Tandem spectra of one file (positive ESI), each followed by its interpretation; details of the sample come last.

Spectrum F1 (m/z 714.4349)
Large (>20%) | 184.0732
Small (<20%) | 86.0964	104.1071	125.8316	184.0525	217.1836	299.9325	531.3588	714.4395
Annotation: Tentatively the lipid PS 31:4 (C37H64NO10P, [M+H]+). This scan alone may not settle the call. Observed at 198 s. Energy setting: 30.
Annotated peaks: 714.4395: C37H65NO10P+ precursor; 184.0732: C5H15NO4P+; 104.1071: C5H14NO+

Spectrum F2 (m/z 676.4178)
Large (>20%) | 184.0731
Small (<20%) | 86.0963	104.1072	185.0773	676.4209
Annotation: Likely the lipid PC 26:3;O2 (C34H62NO10P, [M+H]+). Observed at 199 s. Energy setting: 30.
Annotated peaks: 676.4209: C34H63NO10P+ precursor; 184.0731: C5H15NO4P+

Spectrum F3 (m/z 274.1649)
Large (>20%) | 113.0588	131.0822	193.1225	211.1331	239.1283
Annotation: Tentative composition C13H24NO5+. Observed at 198 s. Energy setting: 30.
Annotated peaks: 239.1283: C13H19O4+; 211.1331: C12H19O3+; 193.1225: C12H17O2+; 113.0588: C6H9O2+

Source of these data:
Organism or sample type: Caenorhabditis elegans
Mass spectrometer: Thermo Orbitrap ID-X Tribrid
Sample metadata: method: positive mode lipidomics, C18; material: whole worms (day 1 adults); genotype: osm-8(dr170) ptr-23(dr180) double mutant; time: day 1 adult; medium: NGM plates with OP50, 51 mM NaCl; chromatography: Reversed phase; Thermo Accucore Vanquish C18+ UHPLC (100 x 2.1mm, 1.5um)
Dataset: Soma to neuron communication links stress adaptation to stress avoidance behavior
